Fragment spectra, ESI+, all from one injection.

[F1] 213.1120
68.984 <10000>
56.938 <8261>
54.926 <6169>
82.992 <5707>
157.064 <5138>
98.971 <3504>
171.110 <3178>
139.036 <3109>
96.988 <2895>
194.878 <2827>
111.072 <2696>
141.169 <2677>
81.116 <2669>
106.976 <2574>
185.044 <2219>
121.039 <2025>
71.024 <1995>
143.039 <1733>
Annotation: Tentative composition C11H17O4+. Some main peaks are unassigned, so the spectrum may be mixed. Retention time: 2374 s.

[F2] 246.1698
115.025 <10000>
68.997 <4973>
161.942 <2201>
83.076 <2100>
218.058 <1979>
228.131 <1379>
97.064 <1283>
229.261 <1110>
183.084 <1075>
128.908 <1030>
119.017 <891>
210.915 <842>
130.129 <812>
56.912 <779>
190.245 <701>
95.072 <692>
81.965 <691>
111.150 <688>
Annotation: Tentative composition C12H24NO4+. Retention time: 2375 s.

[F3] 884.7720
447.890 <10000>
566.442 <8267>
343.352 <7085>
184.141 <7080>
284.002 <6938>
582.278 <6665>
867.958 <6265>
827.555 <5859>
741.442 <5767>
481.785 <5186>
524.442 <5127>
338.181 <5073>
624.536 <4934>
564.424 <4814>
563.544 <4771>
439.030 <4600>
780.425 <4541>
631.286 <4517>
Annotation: Tentative composition C56H102NO6+. Some main peaks are unassigned, so the spectrum may be mixed. Retention time: 2375 s.

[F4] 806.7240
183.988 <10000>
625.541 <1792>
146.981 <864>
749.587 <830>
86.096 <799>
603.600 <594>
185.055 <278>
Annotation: Tentative composition C50H96NO6+. Retention time: 2375 s.

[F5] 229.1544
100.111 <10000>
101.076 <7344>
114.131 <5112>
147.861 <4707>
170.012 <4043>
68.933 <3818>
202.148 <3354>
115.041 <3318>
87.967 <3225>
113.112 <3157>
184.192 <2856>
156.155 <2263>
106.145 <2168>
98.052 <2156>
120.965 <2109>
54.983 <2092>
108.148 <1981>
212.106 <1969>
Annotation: Tentative composition C11H21N2O3+. A better scan would help confirm this. Some main peaks are unassigned, so the spectrum may be mixed. Retention time: 2375 s.

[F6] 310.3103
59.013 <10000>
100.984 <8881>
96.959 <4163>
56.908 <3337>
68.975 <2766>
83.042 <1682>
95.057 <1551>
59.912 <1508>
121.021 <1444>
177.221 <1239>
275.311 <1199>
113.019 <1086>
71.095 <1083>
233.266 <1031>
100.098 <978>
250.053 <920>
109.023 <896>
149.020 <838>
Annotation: Tentative composition C20H40NO+. Some main peaks are unassigned, so the spectrum may be mixed. Retention time: 2375 s.

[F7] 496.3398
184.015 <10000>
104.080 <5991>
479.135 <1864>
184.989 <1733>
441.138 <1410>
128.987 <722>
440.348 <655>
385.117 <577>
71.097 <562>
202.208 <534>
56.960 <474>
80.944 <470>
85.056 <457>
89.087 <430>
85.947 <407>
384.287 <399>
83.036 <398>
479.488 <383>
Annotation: Tentative composition C24H51NO7P+. Retention time: 2375 s.

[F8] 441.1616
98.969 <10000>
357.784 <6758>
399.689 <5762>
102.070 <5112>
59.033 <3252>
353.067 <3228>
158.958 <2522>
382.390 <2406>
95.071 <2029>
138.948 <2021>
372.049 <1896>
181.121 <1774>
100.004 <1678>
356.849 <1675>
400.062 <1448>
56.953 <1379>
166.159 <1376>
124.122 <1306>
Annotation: Unassigned. Retention time: 2375 s.

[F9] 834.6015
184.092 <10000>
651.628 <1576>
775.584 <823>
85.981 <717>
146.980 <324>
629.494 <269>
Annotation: Tentative composition C48H85NO8P+. Some main peaks are unassigned, so the spectrum may be mixed. Retention time: 2375 s.

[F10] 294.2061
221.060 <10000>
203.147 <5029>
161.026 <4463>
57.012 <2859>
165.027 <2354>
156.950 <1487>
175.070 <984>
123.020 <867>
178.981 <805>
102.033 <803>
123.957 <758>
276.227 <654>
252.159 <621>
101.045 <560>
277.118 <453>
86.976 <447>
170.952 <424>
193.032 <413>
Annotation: Tentative composition C17H28NO3+. Some main peaks are unassigned, so the spectrum may be mixed. Retention time: 2375 s.

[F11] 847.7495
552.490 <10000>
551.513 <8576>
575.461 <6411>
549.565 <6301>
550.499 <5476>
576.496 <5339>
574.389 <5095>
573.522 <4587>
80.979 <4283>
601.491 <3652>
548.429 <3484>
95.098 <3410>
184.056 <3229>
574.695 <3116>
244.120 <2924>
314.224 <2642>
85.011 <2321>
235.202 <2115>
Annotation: Tentative composition C52H99N2O6+. This ion alone may not settle the call. Retention time: 2375 s.

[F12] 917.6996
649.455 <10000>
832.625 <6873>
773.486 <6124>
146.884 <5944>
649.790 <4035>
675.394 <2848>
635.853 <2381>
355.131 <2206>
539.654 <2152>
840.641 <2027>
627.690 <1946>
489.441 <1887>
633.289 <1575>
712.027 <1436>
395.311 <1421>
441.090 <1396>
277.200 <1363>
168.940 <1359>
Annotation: Tentative composition C57H98KO6+. This ion alone may not settle the call. Retention time: 2375 s.

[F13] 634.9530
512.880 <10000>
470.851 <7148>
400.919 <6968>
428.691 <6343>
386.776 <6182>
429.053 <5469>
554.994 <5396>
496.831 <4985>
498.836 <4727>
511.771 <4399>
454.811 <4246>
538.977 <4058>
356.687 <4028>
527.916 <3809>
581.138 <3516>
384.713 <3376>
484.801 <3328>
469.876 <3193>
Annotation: Reads as inorganic or metal-containing ion. (p = 0.65). Retention time: 2375 s.

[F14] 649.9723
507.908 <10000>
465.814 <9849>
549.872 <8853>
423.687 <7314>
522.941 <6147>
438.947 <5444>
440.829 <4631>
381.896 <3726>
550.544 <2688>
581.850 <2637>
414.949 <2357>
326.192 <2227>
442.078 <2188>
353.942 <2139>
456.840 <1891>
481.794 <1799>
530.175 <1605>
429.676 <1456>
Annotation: Reads as inorganic or metal-containing ion. (p = 0.65). Retention time: 2376 s.

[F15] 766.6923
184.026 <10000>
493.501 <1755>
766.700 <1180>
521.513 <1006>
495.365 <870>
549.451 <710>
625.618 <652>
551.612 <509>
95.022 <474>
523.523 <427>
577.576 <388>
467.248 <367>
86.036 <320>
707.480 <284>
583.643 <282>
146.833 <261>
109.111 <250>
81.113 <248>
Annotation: Tentative composition C47H92NO6+. A better scan would help confirm this. Some main peaks are unassigned, so the spectrum may be mixed. Retention time: 2376 s.

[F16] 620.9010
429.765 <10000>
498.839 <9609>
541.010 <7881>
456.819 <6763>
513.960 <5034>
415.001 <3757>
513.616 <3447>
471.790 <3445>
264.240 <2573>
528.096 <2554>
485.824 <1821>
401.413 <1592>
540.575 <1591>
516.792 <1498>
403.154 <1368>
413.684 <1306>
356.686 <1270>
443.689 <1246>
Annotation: Reads as inorganic or metal-containing ion. (p = 0.65). Retention time: 2376 s.

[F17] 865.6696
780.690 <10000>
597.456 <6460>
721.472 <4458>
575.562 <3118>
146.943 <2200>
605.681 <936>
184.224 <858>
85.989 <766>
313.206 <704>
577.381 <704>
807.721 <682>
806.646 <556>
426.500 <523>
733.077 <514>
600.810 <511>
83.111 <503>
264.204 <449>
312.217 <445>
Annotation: Tentative composition C53H94KO6+. This ion alone may not settle the call. Some main peaks are unassigned, so the spectrum may be mixed. Retention time: 2376 s.

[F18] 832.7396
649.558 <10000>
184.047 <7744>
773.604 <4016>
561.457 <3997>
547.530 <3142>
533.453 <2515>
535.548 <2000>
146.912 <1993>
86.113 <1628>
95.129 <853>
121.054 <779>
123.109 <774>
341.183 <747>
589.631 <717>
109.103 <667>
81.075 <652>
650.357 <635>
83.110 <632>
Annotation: Tentative composition C52H98NO6+. Retention time: 2377 s.

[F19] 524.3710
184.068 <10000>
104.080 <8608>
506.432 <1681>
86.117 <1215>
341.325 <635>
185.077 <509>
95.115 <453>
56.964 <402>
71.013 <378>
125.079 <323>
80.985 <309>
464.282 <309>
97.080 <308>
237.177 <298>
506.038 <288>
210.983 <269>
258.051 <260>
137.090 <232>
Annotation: The ion is C26H55NO7P+. Some main peaks are unassigned, so the spectrum may be mixed. Retention time: 2377 s.

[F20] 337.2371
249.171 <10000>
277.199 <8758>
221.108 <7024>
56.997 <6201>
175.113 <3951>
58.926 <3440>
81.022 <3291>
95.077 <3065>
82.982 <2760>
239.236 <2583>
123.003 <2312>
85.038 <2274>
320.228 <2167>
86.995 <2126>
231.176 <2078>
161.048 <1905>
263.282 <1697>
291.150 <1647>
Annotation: Tentative composition C20H33O4+. Some main peaks are unassigned, so the spectrum may be mixed. Retention time: 2377 s.

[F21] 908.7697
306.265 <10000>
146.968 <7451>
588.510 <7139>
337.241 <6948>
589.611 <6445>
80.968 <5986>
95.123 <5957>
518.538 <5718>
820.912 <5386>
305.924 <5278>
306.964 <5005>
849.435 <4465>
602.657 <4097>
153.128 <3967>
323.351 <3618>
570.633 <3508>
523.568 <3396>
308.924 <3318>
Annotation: Tentative composition C58H102NO6+. Some main peaks are unassigned, so the spectrum may be mixed. Retention time: 2377 s.

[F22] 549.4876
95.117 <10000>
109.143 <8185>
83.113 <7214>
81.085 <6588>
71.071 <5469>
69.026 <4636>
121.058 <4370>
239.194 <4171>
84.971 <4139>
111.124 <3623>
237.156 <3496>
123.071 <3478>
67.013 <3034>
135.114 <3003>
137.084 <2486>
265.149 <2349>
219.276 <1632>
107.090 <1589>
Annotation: Tentative composition C35H65O4+. Retention time: 2377 s.

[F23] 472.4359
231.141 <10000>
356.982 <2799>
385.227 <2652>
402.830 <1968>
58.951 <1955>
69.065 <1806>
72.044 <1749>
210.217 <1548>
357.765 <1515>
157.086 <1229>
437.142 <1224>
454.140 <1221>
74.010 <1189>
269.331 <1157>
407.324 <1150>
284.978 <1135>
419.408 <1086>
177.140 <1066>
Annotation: Tentative composition C28H58NO4+. Some main peaks are unassigned, so the spectrum may be mixed. Retention time: 2377 s.

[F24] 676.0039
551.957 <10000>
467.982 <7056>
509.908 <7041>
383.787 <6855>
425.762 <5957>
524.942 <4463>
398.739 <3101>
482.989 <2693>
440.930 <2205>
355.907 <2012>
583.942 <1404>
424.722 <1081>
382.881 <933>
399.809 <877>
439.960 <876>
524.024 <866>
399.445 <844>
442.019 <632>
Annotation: Reads as inorganic or metal-containing ion. (p = 0.65). Retention time: 2378 s.

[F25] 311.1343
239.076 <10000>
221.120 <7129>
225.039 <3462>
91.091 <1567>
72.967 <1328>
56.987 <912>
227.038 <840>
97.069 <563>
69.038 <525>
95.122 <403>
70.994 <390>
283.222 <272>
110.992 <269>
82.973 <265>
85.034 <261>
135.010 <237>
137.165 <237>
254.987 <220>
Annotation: Reads as siloxane background ion. A better scan would help confirm this. (p = 0.93). Retention time: 2378 s.

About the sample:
Organism: Homo sapiens
Acquired on: Orbitrap Eclipse
Study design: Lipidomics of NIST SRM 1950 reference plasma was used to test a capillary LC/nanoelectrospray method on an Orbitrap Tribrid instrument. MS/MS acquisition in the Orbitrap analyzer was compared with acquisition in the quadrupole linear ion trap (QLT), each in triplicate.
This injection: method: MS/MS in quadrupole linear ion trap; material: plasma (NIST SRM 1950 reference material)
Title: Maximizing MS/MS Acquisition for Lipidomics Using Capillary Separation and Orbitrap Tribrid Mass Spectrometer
Keywords: lipidomics, nanoLC, tribrid instrument
